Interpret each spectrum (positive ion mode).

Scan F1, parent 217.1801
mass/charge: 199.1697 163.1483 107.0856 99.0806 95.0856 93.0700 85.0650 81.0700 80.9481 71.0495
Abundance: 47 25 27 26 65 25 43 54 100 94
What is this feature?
C12H25O3+; most likely C12H24O3 as [M+H]+. No structure assigned. Observed at 2.8 min.
Assigned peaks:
m/z 199.1697 C12H23O2+ loss of H2O
m/z 163.1483 C12H19+ loss of 3 H2O
m/z 107.0856 C8H11+ loss of C4H14O3
m/z 99.0806 C6H11O+ loss of C6H14O2
m/z 95.0856 C7H11+ loss of C5H14O3
m/z 93.0700 C7H9+ loss of C5H16O3
m/z 85.0650 C5H9O+ loss of C7H16O2
m/z 81.0700 C6H9+ loss of C6H16O3
m/z 71.0495 C4H7O+ loss of C8H18O2

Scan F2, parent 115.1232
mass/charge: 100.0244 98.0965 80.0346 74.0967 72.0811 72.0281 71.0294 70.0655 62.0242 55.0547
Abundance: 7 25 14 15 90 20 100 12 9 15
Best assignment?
Ion formula probably C6H15N2+. The call may need more than this one scan. Observed at 2.8 min.
Assigned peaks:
m/z 98.0965 C6H12N+ loss of NH3
m/z 74.0967 C4H12N+ loss of C2H3N
m/z 72.0811 C4H10N+ loss of C2H5N
m/z 70.0655 C4H8N+ loss of C2H7N
m/z 55.0547 C4H7+ loss of C2H8N2

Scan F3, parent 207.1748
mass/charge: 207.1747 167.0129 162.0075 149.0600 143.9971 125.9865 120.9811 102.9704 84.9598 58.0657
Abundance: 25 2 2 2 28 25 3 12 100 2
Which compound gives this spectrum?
Ion formula probably C14H23O+. The call may need more than this one scan. Some main peaks are unassigned, so the spectrum may be mixed. Observed at 3.0 min.

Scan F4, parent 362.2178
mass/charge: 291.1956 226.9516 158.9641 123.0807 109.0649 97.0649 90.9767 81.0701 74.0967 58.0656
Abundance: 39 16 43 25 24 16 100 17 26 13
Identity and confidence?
By mass alone: 123.0807 C8H11O+, 109.0649 C7H9O+, 97.0649 C6H9O+, 81.0701 C6H9+, 74.0967 C4H12N+, 58.0656 C3H8N+. No confident formula. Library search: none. Observed at 3.0 min.

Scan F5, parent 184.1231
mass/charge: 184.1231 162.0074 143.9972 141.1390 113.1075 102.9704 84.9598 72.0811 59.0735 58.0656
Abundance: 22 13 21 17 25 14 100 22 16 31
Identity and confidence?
No confident formula. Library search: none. Observed at 3.1 min.

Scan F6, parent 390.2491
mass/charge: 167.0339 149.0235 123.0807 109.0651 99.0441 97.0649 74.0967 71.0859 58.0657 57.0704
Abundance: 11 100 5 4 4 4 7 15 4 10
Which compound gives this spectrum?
Ion formula probably C19H36NO7+. The call may need more than this one scan. Observed at 3.1 min.
Assigned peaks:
m/z 167.0339 C8H7O4+
m/z 149.0235 C8H5O3+
m/z 123.0807 C8H11O+
m/z 99.0441 C5H7O2+
m/z 97.0649 C6H9O+
m/z 71.0859 C5H11+
m/z 57.0704 C4H9+

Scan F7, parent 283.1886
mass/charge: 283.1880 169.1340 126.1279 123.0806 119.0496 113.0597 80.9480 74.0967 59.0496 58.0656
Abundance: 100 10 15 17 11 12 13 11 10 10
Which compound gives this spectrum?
By mass alone: 126.1279 C8H16N+, 123.0806 C8H11O+, 113.0597 C6H9O2+, 74.0967 C4H12N+, 59.0496 C3H7O+, 58.0656 C3H8N+. No confident formula. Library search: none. Observed at 3.2 min.

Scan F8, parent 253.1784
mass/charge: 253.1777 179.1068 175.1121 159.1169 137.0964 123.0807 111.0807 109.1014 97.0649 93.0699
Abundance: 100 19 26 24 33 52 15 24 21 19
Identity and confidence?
By mass alone: 137.0964 C9H13O+, 123.0807 C8H11O+, 111.0807 C7H11O+, 109.1014 C8H13+, 97.0649 C6H9O+, 93.0699 C7H9+. No confident formula. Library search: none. Observed at 3.2 min.

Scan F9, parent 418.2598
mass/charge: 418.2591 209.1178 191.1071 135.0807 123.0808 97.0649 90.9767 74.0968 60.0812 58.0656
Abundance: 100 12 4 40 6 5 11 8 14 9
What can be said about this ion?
Ion formula probably C24H36NO5+. The call may need more than this one scan. Observed at 3.2 min.
Assigned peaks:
m/z 418.2591 C24H36NO5+ precursor
m/z 209.1178 C12H17O3+
m/z 191.1071 C12H15O2+
m/z 135.0807 C9H11O+
m/z 123.0808 C8H11O+
m/z 97.0649 C6H9O+

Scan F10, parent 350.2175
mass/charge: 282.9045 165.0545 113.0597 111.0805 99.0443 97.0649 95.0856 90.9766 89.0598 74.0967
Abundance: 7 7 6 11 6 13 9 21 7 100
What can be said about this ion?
Ion formula probably C16H32NO7+. Observed at 3.3 min.
Assigned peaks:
m/z 165.0545 C9H9O3+ loss of C7H23NO4
m/z 113.0597 C6H9O2+
m/z 111.0805 C7H11O+
m/z 99.0443 C5H7O2+
m/z 97.0649 C6H9O+
m/z 95.0856 C7H11+
m/z 89.0598 C4H9O2+

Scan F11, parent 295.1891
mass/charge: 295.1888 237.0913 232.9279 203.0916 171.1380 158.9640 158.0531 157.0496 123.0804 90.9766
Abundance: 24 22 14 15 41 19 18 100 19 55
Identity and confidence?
By mass alone: 171.1380 C10H19O2+, 157.0496 C7H9O4+, 123.0804 C8H11O+. No confident formula. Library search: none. Observed at 3.4 min.

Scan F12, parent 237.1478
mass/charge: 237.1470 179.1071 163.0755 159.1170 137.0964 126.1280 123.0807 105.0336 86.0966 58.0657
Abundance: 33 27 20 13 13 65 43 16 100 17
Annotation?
By mass alone: 159.1170 C12H15+, 137.0964 C9H13O+, 126.1280 C8H16N+, 123.0807 C8H11O+, 86.0966 C5H12N+. Commonly read as 86.0966 (leucine or isoleucine immonium), though other structures fit. No confident formula. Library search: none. Observed at 3.5 min.

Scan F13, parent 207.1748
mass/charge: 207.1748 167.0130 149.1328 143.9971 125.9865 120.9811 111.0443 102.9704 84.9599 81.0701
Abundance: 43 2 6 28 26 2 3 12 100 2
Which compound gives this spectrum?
Ion formula probably C14H23O+. The call may need more than this one scan. Some main peaks are unassigned, so the spectrum may be mixed. Observed at 3.5 min.

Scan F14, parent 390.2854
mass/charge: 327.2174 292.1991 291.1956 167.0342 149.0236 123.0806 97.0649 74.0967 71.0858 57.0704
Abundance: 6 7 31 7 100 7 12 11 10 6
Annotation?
Ion formula probably C20H40NO6+. The call may need more than this one scan. Observed at 3.5 min.
Assigned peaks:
m/z 327.2174 C18H31O5+ loss of C2H9NO
m/z 291.1956 C18H27O3+ loss of C2H13NO3
m/z 167.0342 C8H7O4+
m/z 149.0236 C8H5O3+
m/z 123.0806 C8H11O+
m/z 97.0649 C6H9O+
m/z 71.0858 C5H11+
m/z 57.0704 C4H9+

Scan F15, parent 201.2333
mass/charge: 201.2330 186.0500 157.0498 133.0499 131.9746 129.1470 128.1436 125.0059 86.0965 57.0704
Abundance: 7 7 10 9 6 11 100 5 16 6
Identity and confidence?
C12H29N2+; most likely C12H28N2 as [M+H]+. No structure assigned. Class: Organonitrogen compounds. Observed at 3.5 min.
Assigned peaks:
m/z 201.2330 C12H29N2+ precursor
m/z 128.1436 C8H18N+ loss of C4H11N
m/z 86.0965 C5H12N+ loss of C7H17N
m/z 57.0704 C4H9+ loss of C8H20N2
Chance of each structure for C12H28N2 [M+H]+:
N,N,N',N'-tetraethylbutane-1,4-diamine, CCN(CC)CCCCN(CC)CC, p=34%
not listed, p=66%

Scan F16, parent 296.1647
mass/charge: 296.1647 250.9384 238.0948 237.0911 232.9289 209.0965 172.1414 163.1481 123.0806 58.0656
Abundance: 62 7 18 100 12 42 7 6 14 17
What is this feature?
Ion formula probably C19H22NO2+. Observed at 3.6 min.
Assigned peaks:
m/z 296.1647 C19H22NO2+ precursor
m/z 237.0911 C16H13O2+ loss of C3H9N
m/z 209.0965 C15H13O+ loss of C4H9NO
m/z 123.0806 C8H11O+ loss of C11H11NO
m/z 58.0656 C3H8N+

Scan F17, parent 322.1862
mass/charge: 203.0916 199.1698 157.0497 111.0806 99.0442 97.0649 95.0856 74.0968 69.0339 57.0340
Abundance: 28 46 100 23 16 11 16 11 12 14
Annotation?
Ion formula probably C14H28NO7+. Observed at 3.6 min.
Assigned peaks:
m/z 203.0916 C9H15O5+ loss of C5H13NO2
m/z 199.1698 C12H23O2+ loss of C2H5NO5
m/z 157.0497 C7H9O4+ loss of C7H19NO3
m/z 111.0806 C7H11O+
m/z 99.0442 C5H7O2+
m/z 97.0649 C6H9O+
m/z 95.0856 C7H11+
m/z 74.0968 C4H12N+
m/z 69.0339 C4H5O+
m/z 57.0340 C3H5O+

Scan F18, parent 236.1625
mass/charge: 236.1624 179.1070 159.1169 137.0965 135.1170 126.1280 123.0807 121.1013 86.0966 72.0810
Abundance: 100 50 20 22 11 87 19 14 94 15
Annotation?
Ion formula probably C12H23NNaO2+. This ion alone may not settle the call. Observed at 3.6 min.
Assigned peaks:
m/z 236.1624 C12H23NNaO2+ precursor
m/z 159.1169 C12H15+ loss of H8NNaO2
m/z 137.0965 C9H13O+ loss of C3H10NNaO
m/z 135.1170 C10H15+ loss of C2H8NNaO2
m/z 126.1280 C8H16N+ loss of C4H7NaO2
m/z 123.0807 C8H11O+ loss of C4H12NNaO
m/z 121.1013 C9H13+ loss of C3H10NNaO2
m/z 86.0966 C5H12N+ loss of C7H11NaO2
m/z 72.0810 C4H10N+ loss of C8H13NaO2

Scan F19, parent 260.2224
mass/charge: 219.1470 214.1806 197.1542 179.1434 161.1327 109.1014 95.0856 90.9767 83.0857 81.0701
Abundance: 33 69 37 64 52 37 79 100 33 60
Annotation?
Losses from the precursor: C2H6O to 214.1806. By mass alone: 83.0857 C6H11+. No confident formula. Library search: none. Observed at 3.6 min.

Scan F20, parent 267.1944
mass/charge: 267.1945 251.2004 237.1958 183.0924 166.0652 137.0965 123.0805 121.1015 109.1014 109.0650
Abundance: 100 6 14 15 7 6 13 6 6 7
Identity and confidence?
By mass alone: 137.0965 C9H13O+, 123.0805 C8H11O+, 121.1015 C9H13+, 109.1014 C8H13+, 109.0650 C7H9O+. No confident formula. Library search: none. Observed at 3.7 min.

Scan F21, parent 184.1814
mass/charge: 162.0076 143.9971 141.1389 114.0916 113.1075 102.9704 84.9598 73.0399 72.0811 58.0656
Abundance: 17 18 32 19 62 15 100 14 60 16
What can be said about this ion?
Ion formula probably C10H22N3+. This ion alone may not settle the call. Observed at 3.7 min.
Assigned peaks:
m/z 141.1389 C8H17N2+ loss of C2H5N
m/z 113.1075 C6H13N2+ loss of C4H9N
m/z 72.0811 C4H10N+ loss of C6H12N2
m/z 58.0656 C3H8N+ loss of C7H14N2

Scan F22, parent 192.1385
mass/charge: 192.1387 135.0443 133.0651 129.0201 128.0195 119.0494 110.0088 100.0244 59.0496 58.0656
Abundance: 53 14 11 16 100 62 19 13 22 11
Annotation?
Ion formula probably C12H18NO+. Observed at 3.7 min.

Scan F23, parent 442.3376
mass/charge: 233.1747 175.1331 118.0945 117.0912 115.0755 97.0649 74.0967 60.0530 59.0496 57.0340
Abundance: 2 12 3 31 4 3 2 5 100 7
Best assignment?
[M+NH4]+ of C21H44O8, probably PPG (7), CC(O)COC(C)COC(C)COC(C)COC(C)COC(C)COC(C)CO. Observed at 3.7 min.
Assigned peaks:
m/z 175.1331 C9H19O3+
m/z 117.0912 C6H13O2+
m/z 59.0496 C3H7O+
m/z 57.0340 C3H5O+
Chance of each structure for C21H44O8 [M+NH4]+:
PPG (7), CC(O)COC(C)COC(C)COC(C)COC(C)COC(C)COC(C)CO, p=85%
CC(O)COCC(C)OCC(C)OCC(C)OCC(C)OCC(C)OCC(C)O, p=3%
not listed, p=12%

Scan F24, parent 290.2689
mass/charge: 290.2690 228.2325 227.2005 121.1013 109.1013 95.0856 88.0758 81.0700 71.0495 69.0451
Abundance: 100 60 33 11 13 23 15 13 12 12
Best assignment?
Candidate ion formulas, none certain: C16H36NO3+ (79% of fragment height). Assuming C16H36NO3+: assigned ions: 228.2325 C14H30NO+, 227.2005 C14H27O2+, 121.1013 C9H13+, 109.1013 C8H13+, 95.0856 C7H11+, 88.0758 C4H10NO+, 81.0700 C6H9+, 71.0495 C4H7O+. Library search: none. Observed at 3.7 min.

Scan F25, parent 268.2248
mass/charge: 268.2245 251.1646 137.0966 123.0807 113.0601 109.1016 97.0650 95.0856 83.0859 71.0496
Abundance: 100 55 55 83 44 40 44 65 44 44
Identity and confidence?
Composition C14H31NNaO2+; not identified further. This ion alone may not settle the call. Observed at 3.7 min.

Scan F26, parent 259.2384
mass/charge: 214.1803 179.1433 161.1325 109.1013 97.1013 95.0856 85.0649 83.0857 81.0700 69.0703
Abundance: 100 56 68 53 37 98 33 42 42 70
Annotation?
Ion formula probably C14H31N2O2+. This ion alone may not settle the call. Observed at 3.7 min.
Assigned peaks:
m/z 214.1803 C12H24NO2+ loss of C2H7N
m/z 109.1013 C8H13+ loss of C6H18N2O2
m/z 97.1013 C7H13+ loss of C7H18N2O2
m/z 95.0856 C7H11+ loss of C7H20N2O2
m/z 85.0649 C5H9O+ loss of C9H22N2O
m/z 83.0857 C6H11+ loss of C8H20N2O2
m/z 81.0700 C6H9+ loss of C8H22N2O2
m/z 69.0703 C5H9+ loss of C9H22N2O2

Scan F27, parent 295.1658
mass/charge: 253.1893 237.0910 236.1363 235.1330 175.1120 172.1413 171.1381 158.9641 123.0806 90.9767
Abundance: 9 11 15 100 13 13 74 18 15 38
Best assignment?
By mass alone: 171.1381 C10H19O2+, 123.0806 C8H11O+. No confident formula. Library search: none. Observed at 3.8 min.

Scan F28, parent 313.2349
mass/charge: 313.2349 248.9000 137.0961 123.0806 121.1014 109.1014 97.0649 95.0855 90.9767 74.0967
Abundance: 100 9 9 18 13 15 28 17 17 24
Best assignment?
By mass alone: 109.1014 C8H13+, 97.0649 C6H9O+, 95.0855 C7H11+, 74.0967 C4H12N+. No confident formula. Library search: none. Observed at 3.8 min.

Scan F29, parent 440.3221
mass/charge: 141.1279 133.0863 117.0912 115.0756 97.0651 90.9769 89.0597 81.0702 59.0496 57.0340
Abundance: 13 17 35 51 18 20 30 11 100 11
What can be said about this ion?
C21H46NO8+; most likely C21H42O8 as [M+NH4]+. No structure assigned. Class: Organooxygen compounds. A better scan would help confirm this. Observed at 3.8 min.
Assigned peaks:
m/z 141.1279 C9H17O+
m/z 133.0863 C6H13O3+
m/z 117.0912 C6H13O2+
m/z 115.0756 C6H11O2+
m/z 97.0651 C6H9O+
m/z 89.0597 C4H9O2+
m/z 81.0702 C6H9+
m/z 59.0496 C3H7O+
m/z 57.0340 C3H5O+
Chance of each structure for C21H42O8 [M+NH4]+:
CC(O)COC(C)COC(C)COC(C)COC(C)COC(C)COCC1CO1 (in silico), p=9%
CC(=O)COC(C)COC(C)COC(C)COC(C)COC(C)COC(C)CO (in silico), p=3%
not listed, p=88%

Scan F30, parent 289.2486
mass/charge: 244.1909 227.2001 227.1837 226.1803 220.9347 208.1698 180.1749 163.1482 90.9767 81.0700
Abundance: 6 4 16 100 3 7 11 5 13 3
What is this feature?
Ion formula probably C15H33N2O3+. Observed at 3.8 min.
Assigned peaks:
m/z 244.1909 C13H26NO3+ loss of C2H7N
m/z 226.1803 C13H24NO2+ loss of C2H9NO
m/z 208.1698 C13H22NO+ loss of C2H11NO2
m/z 180.1749 C12H22N+ loss of C3H11NO3
m/z 163.1482 C12H19+ loss of C3H14N2O3

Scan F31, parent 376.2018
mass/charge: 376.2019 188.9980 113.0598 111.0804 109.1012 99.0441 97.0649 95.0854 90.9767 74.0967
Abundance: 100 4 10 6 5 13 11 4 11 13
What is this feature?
By mass alone: 113.0598 C6H9O2+, 111.0804 C7H11O+, 109.1012 C8H13+, 99.0441 C5H7O2+, 97.0649 C6H9O+, 95.0854 C7H11+, 74.0967 C4H12N+. No confident formula. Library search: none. Observed at 3.8 min.

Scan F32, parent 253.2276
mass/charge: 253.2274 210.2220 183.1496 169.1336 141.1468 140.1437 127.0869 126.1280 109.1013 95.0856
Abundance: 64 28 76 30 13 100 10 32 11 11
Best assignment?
Ion formula probably C15H29N2O+. This ion alone may not settle the call. Observed at 3.9 min.
Assigned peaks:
m/z 253.2274 C15H29N2O+ precursor
m/z 210.2220 C14H28N+ loss of HNCO
m/z 183.1496 C10H19N2O+ loss of C5H10
m/z 169.1336 C9H17N2O+ loss of C6H12
m/z 140.1437 C9H18N+ loss of C6H11NO
m/z 127.0869 C6H11N2O+ loss of C9H18
m/z 126.1280 C8H16N+ loss of C7H13NO
m/z 109.1013 C8H13+ loss of C7H16N2O
m/z 95.0856 C7H11+ loss of C8H18N2O

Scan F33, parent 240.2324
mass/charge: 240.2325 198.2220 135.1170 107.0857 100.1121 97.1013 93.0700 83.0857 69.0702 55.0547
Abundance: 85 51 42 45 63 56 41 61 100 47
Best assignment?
C15H30NO+; most likely C15H29NO as [M+H]+. No structure assigned. Observed at 3.9 min.
Assigned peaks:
m/z 240.2325 C15H30NO+ precursor
m/z 198.2220 C13H28N+ loss of C2H2O
m/z 107.0857 C8H11+ loss of C7H19NO
m/z 100.1121 C6H14N+ loss of C9H16O
m/z 97.1013 C7H13+ loss of C8H17NO
m/z 93.0700 C7H9+ loss of C8H21NO
m/z 83.0857 C6H11+ loss of C9H19NO
m/z 69.0702 C5H9+ loss of C10H21NO
m/z 55.0547 C4H7+ loss of C11H23NO

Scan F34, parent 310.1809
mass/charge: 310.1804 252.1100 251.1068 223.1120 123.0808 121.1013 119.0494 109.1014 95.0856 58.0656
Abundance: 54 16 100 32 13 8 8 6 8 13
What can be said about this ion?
Losses from the precursor: C3H9N to 251.1068. Candidate ion formulas, none certain: C20H24NO2+ (87% of fragment height). Assuming C20H24NO2+: fragment formulas: 251.1068 C17H15O2+, 223.1120 C16H15O+, 123.0808 C8H11O+, 121.1013 C9H13+, 119.0494 C8H7O+, 109.1014 C8H13+, 95.0856 C7H11+, 58.0656 C3H8N+. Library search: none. Observed at 3.9 min.

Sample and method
Mass spectrometer: Q Exactive
Sample metadata: run type: blank
Project: U19 T1000 Serum Untargeted Metabolomics
